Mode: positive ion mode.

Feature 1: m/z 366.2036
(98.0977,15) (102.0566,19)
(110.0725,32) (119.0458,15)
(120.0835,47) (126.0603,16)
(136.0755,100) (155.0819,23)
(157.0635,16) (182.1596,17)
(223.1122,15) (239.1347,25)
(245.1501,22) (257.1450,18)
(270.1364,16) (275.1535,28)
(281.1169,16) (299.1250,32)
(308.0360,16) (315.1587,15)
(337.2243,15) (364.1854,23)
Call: Fragments with one fitting formula: 102.0566 C4H8NO2+, 98.0977 C6H12N+. No confident formula. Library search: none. Observed at 87 s.

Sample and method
Sample origin: Homo sapiens
MS platform: maXis
Study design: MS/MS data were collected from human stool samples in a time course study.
Material: stool
Method: maXis instrument, MS/MS
Study: Human Stool Study from Human Stool
Repository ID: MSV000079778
